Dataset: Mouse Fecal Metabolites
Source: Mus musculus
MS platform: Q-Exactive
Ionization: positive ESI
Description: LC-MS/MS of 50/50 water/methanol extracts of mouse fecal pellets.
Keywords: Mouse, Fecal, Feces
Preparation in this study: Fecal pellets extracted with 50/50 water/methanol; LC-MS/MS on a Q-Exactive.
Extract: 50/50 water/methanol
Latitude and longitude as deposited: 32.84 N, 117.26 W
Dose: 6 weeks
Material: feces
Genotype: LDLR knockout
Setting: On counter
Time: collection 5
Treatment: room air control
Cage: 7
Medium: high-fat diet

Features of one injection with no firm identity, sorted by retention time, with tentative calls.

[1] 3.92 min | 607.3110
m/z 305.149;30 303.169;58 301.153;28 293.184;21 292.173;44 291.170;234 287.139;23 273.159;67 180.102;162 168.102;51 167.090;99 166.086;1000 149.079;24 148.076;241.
Tentative composition C33H43N4O7+. Likely class: Tetrapyrroles and derivatives.
Peaks: 148.076: C9H10NO+; 166.086: C9H12NO2+; 168.102: C9H14NO2+; 180.102: C10H14NO2+; 273.159: C16H21N2O2+; 291.170: C16H23N2O3+; 303.169: C17H23N2O3+

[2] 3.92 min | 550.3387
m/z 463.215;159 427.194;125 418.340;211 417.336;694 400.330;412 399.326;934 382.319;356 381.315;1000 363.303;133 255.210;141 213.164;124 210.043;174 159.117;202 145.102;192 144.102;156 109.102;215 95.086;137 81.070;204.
Ion C27H52NO8S+, likely [M+NH4]+ of C27H48O8S; structure open.

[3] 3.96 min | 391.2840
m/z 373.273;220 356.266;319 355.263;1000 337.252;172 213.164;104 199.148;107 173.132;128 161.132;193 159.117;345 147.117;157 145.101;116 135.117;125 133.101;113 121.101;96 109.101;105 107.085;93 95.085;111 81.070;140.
[M+H-H2O]+ of C24H40O5; probably cholic acid, CC(CCC(=O)O)C1CCC2C3C(O)CC4CC(O)CCC4(C)C3CC(O)C12C or a near isomer.
Structure candidates, most likely first: cholic acid, CC(CCC(=O)O)C1CCC2C3C(O)CC4CC(O)CCC4(C)C3CC(O)C12C as [M+H-H2O]+ (0.35); CC(CCC(=O)O)C1CCC2C3CCC4CC(O)CCC4(C)C34OC4CC12C as [M+H]+ (0.04); 3beta-Hydroxy-11-oxo-5beta-cholan-24-oic Acid, CC(CCC(=O)O)C1CCC2C3CCC4CC(O)CCC4(C)C3C(=O)CC12C as [M+H]+ (0.04); CC(CCC(=O)O)C1CCC2C3C(O)CC4CC(O)CCC4(C)C3C(O)CC12C as [M+H-H2O]+ (0.04); 3alpha,12alpha,15alpha-Trihydroxy-5beta-cholan-24-oic Acid, CC(CCC(=O)O)C1CC(O)C2C3CCC4CC(O)CCC4(C)C3CC(O)C12C as [M+H-H2O]+ (0.04); other (0.49)
Peaks: 81.070: C6H9+; 95.085: C7H11+; 107.085: C8H11+; 109.101: C8H13+; 121.101: C9H13+; 133.101: C10H13+; 135.117: C10H15+; 145.101: C11H13+; 147.117: C11H15+; 159.117: C12H15+; 161.132: C12H17+; 173.132: C13H17+; 199.148: C15H19+; 213.164: C16H21+; 337.252: C24H33O+ (loss of 3 H2O); 355.263: C24H35O2+ (loss of 2 H2O); 373.273: C24H37O3+ (loss of H2O)

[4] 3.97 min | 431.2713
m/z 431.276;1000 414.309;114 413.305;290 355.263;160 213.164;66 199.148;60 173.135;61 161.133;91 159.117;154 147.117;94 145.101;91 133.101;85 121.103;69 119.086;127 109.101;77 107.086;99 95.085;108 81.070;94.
By mass alone: 161.133 C12H17+, 159.117 C12H15+, 147.117 C11H15+, 145.101 C11H13+, 133.101 C10H13+, 119.086 C9H11+, 109.101 C8H13+, 107.086 C8H11+, 95.085 C7H11+, 81.070 C6H9+.

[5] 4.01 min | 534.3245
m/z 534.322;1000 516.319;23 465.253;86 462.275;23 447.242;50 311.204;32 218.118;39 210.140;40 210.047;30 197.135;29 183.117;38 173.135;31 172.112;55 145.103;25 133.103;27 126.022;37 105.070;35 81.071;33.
By mass alone: 172.112 C12H14N+, 105.070 C8H9+, 81.071 C6H9+.

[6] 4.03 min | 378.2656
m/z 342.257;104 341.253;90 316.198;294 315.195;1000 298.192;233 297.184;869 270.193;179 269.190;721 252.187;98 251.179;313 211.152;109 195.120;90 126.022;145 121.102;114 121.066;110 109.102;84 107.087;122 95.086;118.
Ion C22H36NO4+, likely [M+NH4]+ of C22H32O4; structure open.
Peaks: 95.086: C7H11+; 107.087: C8H11+; 109.102: C8H13+; 121.066: C8H9O+; 251.179: C19H23+; 269.190: C19H25O+; 297.184: C20H25O2+ (loss of C2H11NO2); 298.192: C20H26O2+•; 315.195: C20H27O3+ (loss of C2H9NO)

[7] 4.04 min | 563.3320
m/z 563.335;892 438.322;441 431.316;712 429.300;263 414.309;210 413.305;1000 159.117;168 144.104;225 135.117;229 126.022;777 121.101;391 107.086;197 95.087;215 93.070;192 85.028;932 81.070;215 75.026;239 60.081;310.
Ion C27H51N2O8S+, likely [M+H]+ of C27H50N2O8S; structure open.
Structure candidates for C27H50N2O8S [M+H]+, most likely first: C[N+](C)(C)CC(CC(=O)[O-])OC(=O)CCCCCCCC=CCCCCCCCC(=O)NCCS(=O)(=O)O (in silico) (0.19); other (0.81)
Peaks: 60.081: C3H10N+; 75.026: C3H7S+; 81.070: C6H9+; 85.028: C4H5O2+; 93.070: C7H9+; 95.087: C7H11+; 107.086: C8H11+; 121.101: C9H13+; 126.022: C2H8NO3S+; 135.117: C10H15+; 159.117: C12H15+; 431.316: C24H47O4S+; 563.335: C27H51N2O8S+ (precursor)

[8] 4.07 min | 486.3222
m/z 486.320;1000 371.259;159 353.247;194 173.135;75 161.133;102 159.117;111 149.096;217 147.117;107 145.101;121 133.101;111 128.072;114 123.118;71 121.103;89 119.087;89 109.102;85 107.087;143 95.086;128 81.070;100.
Tentative composition C29H44NO5+. A better scan would help confirm this.
Peaks: 81.070: C6H9+; 95.086: C7H11+; 107.087: C8H11+; 133.101: C10H13+; 145.101: C11H13+; 147.117: C11H15+; 149.096: C10H13O+; 159.117: C12H15+; 161.133: C12H17+; 353.247: C24H33O2+; 371.259: C24H35O3+; 486.320: C29H44NO5+ (precursor)

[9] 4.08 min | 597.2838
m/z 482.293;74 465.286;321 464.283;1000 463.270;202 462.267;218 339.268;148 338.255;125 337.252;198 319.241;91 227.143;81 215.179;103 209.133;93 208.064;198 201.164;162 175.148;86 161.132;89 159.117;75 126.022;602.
Tentatively Taurochenodeoxycholic acid 3-sulfate, CC(CCC(=O)NCCS(=O)(=O)O)C1CCC2C3C(O)CC4CC(OS(=O)(=O)O)CCC4(C)C3CCC12C or a related isomer (C26H45NO9S2, [M+NH4]+).
Structure candidates for C26H45NO9S2 [M+NH4]+, most likely first: Taurochenodeoxycholic acid 3-sulfate, CC(CCC(=O)NCCS(=O)(=O)O)C1CCC2C3C(O)CC4CC(OS(=O)(=O)O)CCC4(C)C3CCC12C (0.18); Taurochenodeoxycholic acid 7-sulfate, CC(CCC(=O)NCCS(=O)(=O)O)C1CCC2C3C(OS(=O)(=O)O)CC4CC(O)CCC4(C)C3CCC12C (0.04); other (0.78)
Peaks: 126.022: C2H8NO3S+; 159.117: C12H15+; 161.132: C12H17+; 175.148: C13H19+; 201.164: C15H21+; 208.064: C7H14NO4S+; 215.179: C16H23+; 227.143: C16H19O+; 338.255: C16H36NO6+; 339.268: C24H35O+; 462.267: C22H40NO9+; 463.270: C23H43O7S+; 464.283: C22H42NO9+

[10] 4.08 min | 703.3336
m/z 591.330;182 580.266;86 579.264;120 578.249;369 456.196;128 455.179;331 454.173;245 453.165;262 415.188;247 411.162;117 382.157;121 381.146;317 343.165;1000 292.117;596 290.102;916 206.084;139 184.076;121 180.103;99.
Ion C38H47N4O9+, likely [M+H]+ of C38H46N4O9; structure open. A better scan would help confirm this.
Peaks: 180.103: C10H14NO2+; 184.076: C12H10NO+; 206.084: C14H10N2+•; 290.102: C15H16NO5+; 292.117: C15H18NO5+; 343.165: C19H23N2O4+; 381.146: C21H21N2O5+; 411.162: C27H23O4+; 453.165: C24H25N2O7+; 456.196: C20H30N3O9+; 578.249: C31H36N3O8+; 579.264: C36H37NO6+•

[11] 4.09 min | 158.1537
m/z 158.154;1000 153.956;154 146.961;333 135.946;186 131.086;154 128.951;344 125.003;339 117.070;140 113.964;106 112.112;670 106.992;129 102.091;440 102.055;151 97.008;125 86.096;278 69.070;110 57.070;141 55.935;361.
Ion C9H20NO+, likely [M+H]+ of C9H19NO; structure open.

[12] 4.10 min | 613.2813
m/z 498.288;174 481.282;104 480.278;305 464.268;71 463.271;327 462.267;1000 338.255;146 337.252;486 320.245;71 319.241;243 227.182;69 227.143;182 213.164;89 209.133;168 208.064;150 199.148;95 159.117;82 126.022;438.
Tentatively 3-Sulfocholyltaurine, CC(CCC(=O)NCCS(=O)(=O)O)C1CCC2C3C(O)CC4CC(OS(=O)(=O)O)CCC4(C)C3CC(O)C12C or a related isomer (C26H45NO10S2, [M+NH4]+). Likely class: Steroids and steroid derivatives.
Structure candidates for C26H45NO10S2 [M+NH4]+, most likely first: 3-Sulfocholyltaurine, CC(CCC(=O)NCCS(=O)(=O)O)C1CCC2C3C(O)CC4CC(OS(=O)(=O)O)CCC4(C)C3CC(O)C12C (0.28); CC(CCC(=O)NCCS(=O)(=O)O)C1CCC2C3C(OS(=O)(=O)O)CC4CC(O)CCC4(C)C3CC(O)C12C (0.14); CC(CCC(=O)NCCS(=O)(=O)O)C1CCC2C3C(O)CC4CC(O)CCC4(C)C3CC(OS(=O)(=O)O)C12C (in silico) (0.03); other (0.55)
Peaks: 126.022: C2H8NO3S+; 159.117: C12H15+; 199.148: C15H19+; 208.064: C7H14NO4S+; 213.164: C16H21+; 227.143: C16H19O+; 227.182: C14H27S+; 462.267: C22H40NO9+; 464.268: C22H42NO7S+; 498.288: C23H48NO6S2+

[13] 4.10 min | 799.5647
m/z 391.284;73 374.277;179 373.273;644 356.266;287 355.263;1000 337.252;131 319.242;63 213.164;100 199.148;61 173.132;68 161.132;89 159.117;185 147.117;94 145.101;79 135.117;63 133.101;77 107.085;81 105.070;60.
By mass alone: 173.132 C13H17+, 161.132 C12H17+, 159.117 C12H15+, 147.117 C11H15+, 145.101 C11H13+, 135.117 C10H15+, 133.101 C10H13+, 107.085 C8H11+, 105.070 C8H9+.

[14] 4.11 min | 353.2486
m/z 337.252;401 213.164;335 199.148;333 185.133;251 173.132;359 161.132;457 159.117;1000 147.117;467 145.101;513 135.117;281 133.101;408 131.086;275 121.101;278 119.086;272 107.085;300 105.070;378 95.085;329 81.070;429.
The ion is C24H33O2+. A better scan would help confirm this.
Peaks: 81.070: C6H9+; 95.085: C7H11+; 105.070: C8H9+; 107.085: C8H11+; 119.086: C9H11+; 121.101: C9H13+; 131.086: C10H11+; 133.101: C10H13+; 135.117: C10H15+; 145.101: C11H13+; 147.117: C11H15+; 159.117: C12H15+; 161.132: C12H17+; 173.132: C13H17+; 185.133: C14H17+; 199.148: C15H19+; 213.164: C16H21+

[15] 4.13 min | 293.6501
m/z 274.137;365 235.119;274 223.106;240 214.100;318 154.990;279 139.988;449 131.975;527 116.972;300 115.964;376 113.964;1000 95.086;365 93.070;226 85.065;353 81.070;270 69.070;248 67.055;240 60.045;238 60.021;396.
By mass alone: 93.070 C7H9+, 81.070 C6H9+, 69.070 C5H9+, 67.055 C5H7+, 60.045 C2H6NO+.

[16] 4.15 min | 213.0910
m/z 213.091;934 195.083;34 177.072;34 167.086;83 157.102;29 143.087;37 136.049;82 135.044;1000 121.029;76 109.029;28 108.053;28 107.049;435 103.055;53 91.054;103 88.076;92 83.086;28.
[M+H]+ of C14H12O2; best candidate, uncertain: Pinosylvin, Oc1cc(O)cc(C=Cc2ccccc2)c1. Likely class: Stilbenes.
Structure candidates for C14H12O2 [M+H]+, most likely first: Pinosylvin, Oc1cc(O)cc(C=Cc2ccccc2)c1 (0.62); 2-phenyl-2,3-dihydro-1-benzofuran-4-ol, Oc1cccc2c1CC(c1ccccc1)O2 (0.04); other (0.34)
Peaks: 91.054: C7H7+; 103.055: C8H7+; 107.049: C7H7O+; 121.029: C7H5O2+ (loss of C7H8); 135.044: C8H7O2+ (loss of C6H6); 167.086: C13H11+ (loss of CH2O2); 213.091: C14H13O2+ (precursor)

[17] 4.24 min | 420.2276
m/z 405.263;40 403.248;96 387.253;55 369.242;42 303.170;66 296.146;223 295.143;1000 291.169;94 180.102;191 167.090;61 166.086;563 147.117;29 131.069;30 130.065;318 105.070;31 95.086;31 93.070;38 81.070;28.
Ion C25H30N3O3+, likely [M+H]+ of C25H29N3O3; structure open.
Peaks: 130.065: C9H8N+; 166.086: C9H12NO2+; 180.102: C10H14NO2+; 291.169: C16H23N2O3+; 295.143: C18H19N2O2+; 303.170: C17H23N2O3+

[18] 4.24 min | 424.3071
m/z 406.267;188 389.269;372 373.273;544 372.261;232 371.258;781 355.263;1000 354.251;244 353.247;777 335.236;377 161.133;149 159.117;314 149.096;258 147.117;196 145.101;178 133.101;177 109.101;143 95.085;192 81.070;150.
The ion is C24H42NO5+. Likely class: Steroids and steroid derivatives.
Peaks: 81.070: C6H9+; 95.085: C7H11+; 109.101: C8H13+; 133.101: C10H13+; 145.101: C11H13+; 147.117: C11H15+; 149.096: C10H13O+; 159.117: C12H15+; 161.133: C12H17+; 335.236: C24H31O+ (loss of H11NO4); 353.247: C24H33O2+ (loss of H9NO3); 371.258: C24H35O3+ (loss of 2 H2O + NH3); 389.269: C24H37O4+ (loss of H2O + NH3)

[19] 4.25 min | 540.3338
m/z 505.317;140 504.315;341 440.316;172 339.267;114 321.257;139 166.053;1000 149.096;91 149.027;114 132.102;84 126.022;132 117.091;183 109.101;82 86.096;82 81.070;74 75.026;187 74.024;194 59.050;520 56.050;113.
Tentative composition C29H50NO6S+.
Peaks: 56.050: C3H6N+; 59.050: C3H7O+; 74.024: C2H4NO2+; 75.026: C3H7S+; 81.070: C6H9+; 86.096: C5H12N+; 109.101: C8H13+; 117.091: C6H13O2+; 126.022: C2H8NO3S+; 132.102: C6H14NO2+; 149.027: C5H9O3S+; 149.096: C10H13O+; 166.053: C5H12NO3S+; 339.267: C24H35O+; 504.315: C29H46NO4S+ (loss of 2 H2O)

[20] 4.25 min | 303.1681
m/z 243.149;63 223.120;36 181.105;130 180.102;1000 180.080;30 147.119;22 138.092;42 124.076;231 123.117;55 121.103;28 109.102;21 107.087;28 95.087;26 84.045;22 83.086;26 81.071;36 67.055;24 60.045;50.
Tentative composition C17H23N2O3+. A better scan would help confirm this.
Peaks: 60.045: C2H6NO+; 123.117: C9H15+; 124.076: C7H10NO+; 138.092: C8H12NO+; 180.102: C10H14NO2+; 243.149: C15H19N2O+ (loss of C2H4O2)

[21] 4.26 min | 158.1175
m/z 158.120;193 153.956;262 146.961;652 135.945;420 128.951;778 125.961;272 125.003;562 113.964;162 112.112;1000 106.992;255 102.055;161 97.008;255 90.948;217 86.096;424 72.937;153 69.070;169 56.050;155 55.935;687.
Ion C8H16NO2+, likely [M+H]+ of C8H15NO2; structure open. Much of the strong signal is not assigned to this ion.

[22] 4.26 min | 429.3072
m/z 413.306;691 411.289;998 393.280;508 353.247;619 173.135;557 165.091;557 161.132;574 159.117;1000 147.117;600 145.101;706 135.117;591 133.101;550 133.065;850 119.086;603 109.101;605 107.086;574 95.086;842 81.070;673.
By mass alone: 161.132 C12H17+, 159.117 C12H15+, 147.117 C11H15+, 145.101 C11H13+, 135.117 C10H15+, 133.101 C10H13+, 119.086 C9H11+, 109.101 C8H13+, 107.086 C8H11+, 95.086 C7H11+, 81.070 C6H9+.

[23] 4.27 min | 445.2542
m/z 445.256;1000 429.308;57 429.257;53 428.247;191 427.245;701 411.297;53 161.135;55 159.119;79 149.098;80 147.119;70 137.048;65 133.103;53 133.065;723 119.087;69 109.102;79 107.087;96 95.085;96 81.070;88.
Ion C24H38NaO6+, likely [M+Na]+ of C24H38O6; structure open. This ion alone may not settle the call.
Peaks: 81.070: C6H9+; 95.085: C7H11+; 107.087: C8H11+; 109.102: C8H13+; 133.065: C9H9O+; 427.245: C24H36NaO5+ (loss of H2O); 445.256: C24H38NaO6+ (precursor)

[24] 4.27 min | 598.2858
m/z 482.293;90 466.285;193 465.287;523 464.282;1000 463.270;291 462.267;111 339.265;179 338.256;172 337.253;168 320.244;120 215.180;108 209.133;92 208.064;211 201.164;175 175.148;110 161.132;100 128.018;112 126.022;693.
[M+NH4]+ of C26H45NO9S2; best candidate, uncertain: Taurochenodeoxycholic acid 3-sulfate, CC(CCC(=O)NCCS(=O)(=O)O)C1CCC2C3C(O)CC4CC(OS(=O)(=O)O)CCC4(C)C3CCC12C. What was isolated is the M+1 isotope of that ion.

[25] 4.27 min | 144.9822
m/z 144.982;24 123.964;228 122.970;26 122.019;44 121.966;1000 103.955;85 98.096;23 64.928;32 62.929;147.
Reads as inorganic or metal-containing ion.
